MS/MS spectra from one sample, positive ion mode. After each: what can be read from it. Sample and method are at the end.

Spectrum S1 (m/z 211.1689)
55.055|27 "C4H7+"
67.055|29 "C5H7+"
69.070|24 "C5H9+"
80.948|100
81.070|35 "C6H9+"
82.945|38
83.022|19
83.086|36 "C6H11+"
88.076|40
95.086|71 "C7H11+"
97.102|18 "C7H13+"
109.101|38 "C8H13+"
119.086|19
133.101|28 "C10H13+"
141.138|24
167.154|20
175.148|42 "C13H19+"
193.158|27 "C13H21O+"
Likely formula C13H22O2 ([M+H]+, ion C13H23O2+). Confidence 0.72. tR 251 s.

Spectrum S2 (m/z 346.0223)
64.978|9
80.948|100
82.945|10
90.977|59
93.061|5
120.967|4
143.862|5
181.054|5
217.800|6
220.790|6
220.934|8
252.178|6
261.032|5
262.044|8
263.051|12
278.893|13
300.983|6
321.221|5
Likely inorganic or metal-containing ion. Confidence 0.65. tR 252 s.

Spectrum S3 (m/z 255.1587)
57.071|9 "C4H9+"
80.948|11
83.086|5 "C6H11+"
95.086|9 "C7H11+"
97.102|5 "C7H13+"
109.101|21 "C8H13+"
120.987|5
123.080|5 "C8H11O+"
125.096|5 "C8H13O+"
128.954|13
139.075|12 "C8H11O2+"
149.132|12 "C11H17+"
151.148|7 "C11H19+"
167.143|10 "C11H19O+"
195.138|100 "C12H19O2+"
196.141|14
211.171|5
255.158|8 "C14H23O4+ precursor"
Likely formula C14H22O4 ([M+H]+, ion C14H23O4+). Confidence 0.88. tR 252 s.

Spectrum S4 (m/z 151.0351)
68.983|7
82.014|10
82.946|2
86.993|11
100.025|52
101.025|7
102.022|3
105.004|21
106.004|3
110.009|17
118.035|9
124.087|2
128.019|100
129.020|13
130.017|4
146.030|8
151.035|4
Likely magnesium adduct ion: MgC5H7N2O2+. Confidence 0.79. tR 253 s.

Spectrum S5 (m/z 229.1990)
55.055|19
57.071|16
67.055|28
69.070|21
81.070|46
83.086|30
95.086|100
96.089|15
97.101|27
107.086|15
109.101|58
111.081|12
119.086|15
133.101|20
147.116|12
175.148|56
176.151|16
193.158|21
Composition C13H26NO2+; not identified further. What was isolated is the M+1 isotope of that ion. Confidence 0.98. tR 255 s.

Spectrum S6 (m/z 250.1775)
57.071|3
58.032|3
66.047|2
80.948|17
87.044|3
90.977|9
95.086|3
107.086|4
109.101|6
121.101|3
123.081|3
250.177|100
Composition C13H25NNaO2+; not identified further. Another ion of the same compound would help confirm this. tR 257 s.

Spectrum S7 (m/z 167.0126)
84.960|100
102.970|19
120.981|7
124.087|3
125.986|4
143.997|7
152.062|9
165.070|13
Likely inorganic or metal-containing ion. Confidence 0.80. tR 258 s.

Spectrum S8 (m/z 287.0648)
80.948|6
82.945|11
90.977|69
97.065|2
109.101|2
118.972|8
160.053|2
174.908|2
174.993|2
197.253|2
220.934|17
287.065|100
Likely inorganic or metal-containing ion. Confidence 0.80. tR 259 s.

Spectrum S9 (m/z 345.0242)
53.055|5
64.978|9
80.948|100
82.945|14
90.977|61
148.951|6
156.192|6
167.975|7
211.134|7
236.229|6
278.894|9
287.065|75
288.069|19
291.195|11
Likely inorganic or metal-containing ion. Confidence 0.80. tR 259 s.

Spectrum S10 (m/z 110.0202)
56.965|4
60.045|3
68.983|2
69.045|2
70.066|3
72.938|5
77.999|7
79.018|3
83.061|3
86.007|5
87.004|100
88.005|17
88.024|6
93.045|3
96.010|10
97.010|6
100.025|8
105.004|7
Likely magnesium adduct ion: MgC2H4N3O+. Confidence 0.91. tR 261 s.

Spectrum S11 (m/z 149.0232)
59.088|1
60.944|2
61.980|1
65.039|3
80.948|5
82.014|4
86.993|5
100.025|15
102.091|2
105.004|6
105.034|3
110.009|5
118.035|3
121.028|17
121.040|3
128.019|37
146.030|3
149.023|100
Composition C8H5O3+; not identified further. tR 263 s.

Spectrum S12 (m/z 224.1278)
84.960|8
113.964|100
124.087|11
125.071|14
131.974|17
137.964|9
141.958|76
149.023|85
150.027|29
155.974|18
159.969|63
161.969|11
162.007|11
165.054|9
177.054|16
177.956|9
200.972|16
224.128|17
Tentative composition C12H18NO3+. This spectrum alone may not be enough to confirm it. Much of the strong signal is not assigned to this ion. tR 263 s.

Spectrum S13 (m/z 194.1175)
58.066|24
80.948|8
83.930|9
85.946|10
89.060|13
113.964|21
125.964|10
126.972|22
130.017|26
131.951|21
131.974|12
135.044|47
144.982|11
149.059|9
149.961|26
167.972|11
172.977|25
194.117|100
Composition C11H16NO2+; not identified further. A better scan would help confirm this. tR 264 s.

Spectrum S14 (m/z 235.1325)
71.050|7 "C4H7O+"
80.948|6
85.065|13 "C5H9O+"
90.977|18
98.919|8
107.049|36 "C7H7O+"
113.060|10 "C6H9O2+"
135.080|100 "C9H11O+"
136.084|12
147.080|15 "C10H11O+"
149.060|8 "C9H9O2+"
155.058|6
165.091|16 "C10H13O2+"
172.977|17
175.112|33 "C12H15O+"
176.115|7
191.106|9 "C12H15O2+"
235.132|8 "C14H19O3+ precursor"
Likely formula C14H18O3 ([M+H]+, ion C14H19O3+). Confidence 0.82. tR 264 s.

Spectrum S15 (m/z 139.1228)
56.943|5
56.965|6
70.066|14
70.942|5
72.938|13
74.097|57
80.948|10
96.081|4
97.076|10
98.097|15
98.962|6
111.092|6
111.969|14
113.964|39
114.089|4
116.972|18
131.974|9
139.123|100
Tentative composition C8H15N2+. This spectrum alone may not be enough to confirm it. tR 265 s.

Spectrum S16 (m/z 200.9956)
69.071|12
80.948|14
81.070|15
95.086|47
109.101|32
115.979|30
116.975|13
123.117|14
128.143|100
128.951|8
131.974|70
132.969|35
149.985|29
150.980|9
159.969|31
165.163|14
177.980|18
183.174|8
Likely metal adduct ion. Confidence 0.65. tR 265 s.

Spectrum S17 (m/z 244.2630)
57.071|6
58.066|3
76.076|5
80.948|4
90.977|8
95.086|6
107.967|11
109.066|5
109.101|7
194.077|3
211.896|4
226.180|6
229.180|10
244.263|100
Tentative composition C15H34NO+. tR 266 s.

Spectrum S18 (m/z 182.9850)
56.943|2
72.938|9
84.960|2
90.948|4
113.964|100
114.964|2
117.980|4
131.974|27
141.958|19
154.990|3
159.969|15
Likely inorganic or metal-containing ion. Confidence 0.80. tR 267 s.

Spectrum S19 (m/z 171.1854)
55.055|2
72.045|6
72.081|5 "C4H10N+"
86.097|4
88.953|6
89.071|9
90.904|3
100.112|100 "C6H14N+"
101.116|8
113.107|6 "C6H13N2+"
128.143|7 "C8H18N+"
131.930|3
142.146|25
143.150|2
148.977|3
149.940|8
171.185|6 "C10H23N2+ precursor"
Likely formula C10H22N2 ([M+H]+, ion C10H23N2+). Confidence 0.89. tR 267 s.
Possible structures for C10H22N2 [M+H]+ (probability): N,N,N',N'-tetraethylethene-1,2-diamine, CCN(C=CN(CC)CC)CC 17%; other 83%

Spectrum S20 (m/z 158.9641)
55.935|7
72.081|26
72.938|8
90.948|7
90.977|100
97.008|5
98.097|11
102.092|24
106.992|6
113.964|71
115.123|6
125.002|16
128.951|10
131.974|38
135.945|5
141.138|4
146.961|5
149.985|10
Likely inorganic or metal-containing ion. Confidence 0.80. tR 267 s.

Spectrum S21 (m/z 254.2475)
55.055|14 "C4H7+"
57.071|15 "C4H9+"
60.045|19 "C2H6NO+"
69.070|29 "C5H9+"
71.086|12 "C5H11+"
80.948|11
83.022|6
83.086|31 "C6H11+"
95.086|8 "C7H11+"
97.102|20 "C7H13+"
107.086|9 "C8H11+"
109.101|6 "C8H13+"
111.117|10 "C8H15+"
125.133|6 "C9H17+"
128.954|18
195.210|9 "C14H27+"
212.237|37 "C14H30N+"
254.247|100 "C16H32NO+ precursor"
Likely formula C16H31NO ([M+H]+, ion C16H32NO+). Confidence 0.78. tR 268 s.

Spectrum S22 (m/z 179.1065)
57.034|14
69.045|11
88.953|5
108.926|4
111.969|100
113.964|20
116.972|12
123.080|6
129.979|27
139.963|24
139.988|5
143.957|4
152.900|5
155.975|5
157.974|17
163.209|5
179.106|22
Composition C11H15O2+; not identified further. A better scan would help confirm this. Much of the strong signal is not assigned to this ion. tR 268 s.

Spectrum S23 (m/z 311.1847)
57.071|15 "C4H9+"
80.949|6
90.977|4
96.922|4
107.967|3
111.044|7 "C6H7O2+"
153.055|7 "C8H9O3+"
191.107|4 "C12H15O2+"
209.117|100 "C12H17O3+"
210.120|16
237.112|84 "C13H17O4+"
238.115|14
248.901|5
255.123|16 "C13H19O5+"
256.126|3
269.112|19
293.175|8 "C17H25O4+"
311.185|7 "C17H27O5+ precursor"
Likely formula C17H26O5 ([M+H]+, ion C17H27O5+). Confidence 0.80. tR 270 s.

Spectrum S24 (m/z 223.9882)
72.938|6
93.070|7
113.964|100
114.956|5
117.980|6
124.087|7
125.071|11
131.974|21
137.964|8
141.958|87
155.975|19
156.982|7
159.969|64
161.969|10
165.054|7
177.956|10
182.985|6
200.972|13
Likely inorganic or metal-containing ion. Confidence 0.80. tR 272 s.

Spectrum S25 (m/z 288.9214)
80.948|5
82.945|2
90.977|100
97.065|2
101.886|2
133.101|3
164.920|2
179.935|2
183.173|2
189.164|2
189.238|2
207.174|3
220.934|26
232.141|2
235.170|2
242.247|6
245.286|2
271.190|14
Likely inorganic or metal-containing ion. Confidence 0.80. tR 273 s.

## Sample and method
Sample origin: Homo sapiens
Instrument: Q Exactive
Material: blood plasma
Study: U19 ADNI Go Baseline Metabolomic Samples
Tags: plasma
